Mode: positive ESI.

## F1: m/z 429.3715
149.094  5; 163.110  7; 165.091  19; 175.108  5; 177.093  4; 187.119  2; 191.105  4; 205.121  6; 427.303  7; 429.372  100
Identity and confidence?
Fragments with one fitting formula: 163.110 C11H15O+. It comes off at 12.7 min.

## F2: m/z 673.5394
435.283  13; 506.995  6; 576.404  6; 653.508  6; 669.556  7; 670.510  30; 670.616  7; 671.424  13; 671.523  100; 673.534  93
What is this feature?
Best ion formula, uncertain: C42H73O6+. It comes off at 13.2 min.

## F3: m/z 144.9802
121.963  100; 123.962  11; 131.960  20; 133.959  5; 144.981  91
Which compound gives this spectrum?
Likely inorganic or metal-containing ion. It comes off at 13.5 min.

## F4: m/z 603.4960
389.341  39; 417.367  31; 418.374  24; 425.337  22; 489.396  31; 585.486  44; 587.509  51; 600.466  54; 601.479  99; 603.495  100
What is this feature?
Best ion formula, uncertain: C38H67O5+. It comes off at 12.7 min.

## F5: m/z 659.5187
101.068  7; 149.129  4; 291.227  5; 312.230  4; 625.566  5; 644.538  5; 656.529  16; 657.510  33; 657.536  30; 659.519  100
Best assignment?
Best ion formula, uncertain: C36H71N2O8+. This ion alone may not settle the call. It comes off at 13.0 min.

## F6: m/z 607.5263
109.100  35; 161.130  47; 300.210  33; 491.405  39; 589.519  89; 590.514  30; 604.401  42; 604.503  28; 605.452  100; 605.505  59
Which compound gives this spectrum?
Best ion formula, uncertain: C38H71O5+. This scan alone may not settle the call. It comes off at 13.2 min.

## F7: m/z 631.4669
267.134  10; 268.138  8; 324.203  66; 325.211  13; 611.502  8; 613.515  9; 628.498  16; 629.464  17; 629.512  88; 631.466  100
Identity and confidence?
Best ion formula, uncertain: C40H64NaO4+. This ion alone may not settle the call. It comes off at 13.6 min.

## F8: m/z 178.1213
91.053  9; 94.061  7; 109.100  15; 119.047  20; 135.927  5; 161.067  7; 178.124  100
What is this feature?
Neutral losses: C3H9N to 119.047. Fragments with one fitting formula: 109.100 C8H13+, 91.053 C7H7+. Often a marker: 91.053 (benzyl or tropylium); isomers are possible. It comes off at 13.1 min.

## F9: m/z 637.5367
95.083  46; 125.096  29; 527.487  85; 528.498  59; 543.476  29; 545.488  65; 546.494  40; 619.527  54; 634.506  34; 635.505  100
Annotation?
Best ion formula, uncertain: C39H73O6+. This scan alone may not settle the call. Much of the strong signal is not assigned to this ion. It comes off at 13.3 min.

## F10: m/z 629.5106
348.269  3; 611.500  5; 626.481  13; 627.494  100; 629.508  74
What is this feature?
Best ion formula, uncertain: C38H70NaO5+. This ion alone may not settle the call. It comes off at 13.1 min.

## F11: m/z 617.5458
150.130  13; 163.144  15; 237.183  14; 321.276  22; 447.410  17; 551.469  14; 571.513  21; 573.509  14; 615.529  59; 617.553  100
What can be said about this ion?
No annotation. It comes off at 13.3 min.

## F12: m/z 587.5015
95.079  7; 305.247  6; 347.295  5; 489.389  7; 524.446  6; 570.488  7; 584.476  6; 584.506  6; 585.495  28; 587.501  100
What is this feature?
Best ion formula, uncertain: C38H67O4+. This scan alone may not settle the call. It comes off at 13.6 min.

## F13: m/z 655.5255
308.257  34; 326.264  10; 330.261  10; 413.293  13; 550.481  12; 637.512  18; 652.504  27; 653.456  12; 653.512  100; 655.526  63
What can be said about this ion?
Neutral losses: H2O to 637.512. It comes off at 13.1 min.

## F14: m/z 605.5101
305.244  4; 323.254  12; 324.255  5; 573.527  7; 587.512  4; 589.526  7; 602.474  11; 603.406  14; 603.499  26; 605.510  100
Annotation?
Best ion formula, uncertain: C38H69O5+. This scan alone may not settle the call. It comes off at 13.5 min.

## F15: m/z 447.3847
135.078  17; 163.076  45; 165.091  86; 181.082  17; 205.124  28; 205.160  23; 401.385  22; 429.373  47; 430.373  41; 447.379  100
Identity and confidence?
Best ion formula, uncertain: C29H51O3+. This scan alone may not settle the call. It comes off at 13.3 min.

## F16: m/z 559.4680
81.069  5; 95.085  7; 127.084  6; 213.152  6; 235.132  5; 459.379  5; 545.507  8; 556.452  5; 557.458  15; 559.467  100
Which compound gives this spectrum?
Best ion formula, uncertain: C36H63O4+. This scan alone may not settle the call. It comes off at 12.9 min.

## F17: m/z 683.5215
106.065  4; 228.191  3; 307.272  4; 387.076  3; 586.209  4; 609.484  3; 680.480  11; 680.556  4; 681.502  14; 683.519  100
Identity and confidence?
Best ion formula, uncertain: C43H71O6+. This scan alone may not settle the call. It comes off at 13.4 min.

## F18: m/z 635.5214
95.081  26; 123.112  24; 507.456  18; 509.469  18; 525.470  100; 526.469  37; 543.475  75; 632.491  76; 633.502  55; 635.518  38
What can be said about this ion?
The ion is C39H71O6+. This scan alone may not settle the call. It comes off at 12.6 min.

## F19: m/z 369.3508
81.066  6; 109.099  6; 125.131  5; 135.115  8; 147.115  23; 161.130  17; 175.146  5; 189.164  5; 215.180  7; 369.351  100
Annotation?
Fragments with one fitting formula: 147.115 C11H15+, 135.115 C10H15+, 125.131 C9H17+. It comes off at 13.2 min.

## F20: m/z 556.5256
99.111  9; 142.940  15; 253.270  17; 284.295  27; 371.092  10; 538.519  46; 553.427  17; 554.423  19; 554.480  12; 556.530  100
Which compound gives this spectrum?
No confident match or formula. It comes off at 13.2 min.

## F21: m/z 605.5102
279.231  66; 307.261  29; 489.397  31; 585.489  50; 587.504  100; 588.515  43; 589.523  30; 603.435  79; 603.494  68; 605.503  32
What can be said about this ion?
Best ion formula, uncertain: C38H69O5+. This scan alone may not settle the call. It comes off at 12.5 min.

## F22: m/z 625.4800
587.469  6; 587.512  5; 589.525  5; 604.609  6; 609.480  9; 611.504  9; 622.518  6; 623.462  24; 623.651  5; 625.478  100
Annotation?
The ion is C38H66NaO5+. This ion alone may not settle the call. It comes off at 13.1 min.

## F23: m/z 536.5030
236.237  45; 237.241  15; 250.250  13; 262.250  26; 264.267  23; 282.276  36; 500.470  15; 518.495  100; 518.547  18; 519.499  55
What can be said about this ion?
The ion is C34H66NO3+. It comes off at 13.2 min.

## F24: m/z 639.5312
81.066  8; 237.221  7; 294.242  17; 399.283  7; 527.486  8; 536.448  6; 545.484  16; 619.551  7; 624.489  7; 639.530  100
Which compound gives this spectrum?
Unknown. It comes off at 12.9 min.

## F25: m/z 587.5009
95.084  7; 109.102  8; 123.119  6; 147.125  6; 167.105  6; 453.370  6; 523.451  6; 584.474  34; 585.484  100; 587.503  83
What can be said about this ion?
Formula candidates: C38H67O4+ (40% of fragment height). Top candidate: [M+H]+ of C38H66O4. Assuming C38H67O4+: fragments: 167.105 C10H15O2+, 95.084 C7H11+. It comes off at 12.8 min.

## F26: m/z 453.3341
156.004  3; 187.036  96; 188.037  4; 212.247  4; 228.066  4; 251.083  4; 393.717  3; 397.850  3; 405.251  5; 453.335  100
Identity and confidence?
Best ion formula, uncertain: C30H45O3+. This scan alone may not settle the call. It comes off at 12.9 min.

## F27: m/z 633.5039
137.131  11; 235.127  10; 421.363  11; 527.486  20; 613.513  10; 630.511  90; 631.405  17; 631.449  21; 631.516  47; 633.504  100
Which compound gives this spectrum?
Fragments with one fitting formula: 137.131 C10H17+. It comes off at 13.0 min.

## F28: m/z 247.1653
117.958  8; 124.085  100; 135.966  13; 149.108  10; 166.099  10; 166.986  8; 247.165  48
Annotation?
Best ion formula, uncertain: C12H19N6+. This scan alone may not settle the call. Much of the strong signal is not assigned to this ion. It comes off at 13.6 min.

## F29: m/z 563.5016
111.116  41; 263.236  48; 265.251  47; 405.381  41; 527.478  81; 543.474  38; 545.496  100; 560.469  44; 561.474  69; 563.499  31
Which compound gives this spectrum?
Best ion formula, uncertain: C36H67O4+. It comes off at 13.1 min.

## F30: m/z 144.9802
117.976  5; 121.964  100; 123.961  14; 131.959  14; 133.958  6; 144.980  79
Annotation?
Likely inorganic or metal-containing ion. It comes off at 13.0 min.

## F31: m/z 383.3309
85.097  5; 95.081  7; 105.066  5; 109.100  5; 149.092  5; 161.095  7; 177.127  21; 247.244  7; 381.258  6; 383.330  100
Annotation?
Best ion formula, uncertain: C27H43O+. This scan alone may not settle the call. It comes off at 12.8 min.

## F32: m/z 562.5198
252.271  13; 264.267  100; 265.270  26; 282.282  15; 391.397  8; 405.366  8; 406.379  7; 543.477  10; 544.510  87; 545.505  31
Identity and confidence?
The ion is C36H68NO3+. This scan alone may not settle the call. It comes off at 13.3 min.

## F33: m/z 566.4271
173.093  54 = C10H11N3+•; 258.159  100 = C15H20N3O+; 265.258  29; 282.279  22; 330.254  72 = C22H34O2+•; 405.370  35 = C27H49O2+; 406.380  15; 545.524  26; 564.529  20; 566.429  98 = C30H56N5O5+ (precursor)
Best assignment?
Best ion formula, uncertain: C30H56N5O5+. This spectrum alone may not be enough to confirm it. It comes off at 13.4 min.
Ranked candidates for C30H55N5O5 [M+H]+: O=C1CCCCCNC(=O)CCCCCNC(=O)CCCCCNC(=O)CCCCCNC(=O)CCCCCN1, p=0.24; something else, p=0.76

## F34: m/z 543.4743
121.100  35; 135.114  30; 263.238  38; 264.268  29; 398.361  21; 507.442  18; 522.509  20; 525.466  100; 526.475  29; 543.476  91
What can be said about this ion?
Best ion formula, uncertain: C36H63O3+. This scan alone may not settle the call. It comes off at 13.3 min.

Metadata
Sample origin: Mus musculus
Instrument: maXis
Preparation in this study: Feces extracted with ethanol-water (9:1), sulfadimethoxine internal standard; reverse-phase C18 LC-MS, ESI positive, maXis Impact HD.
Material: feces
Method: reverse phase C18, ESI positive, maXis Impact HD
Genotype: Iga knockout
Antibiotics: none
Health: NASH, HCC, no IgA
Strain: C57Bl/6
Time: 11 months
Extract: ethanol-water (9:1)
Treatment: high-fat diet
Study: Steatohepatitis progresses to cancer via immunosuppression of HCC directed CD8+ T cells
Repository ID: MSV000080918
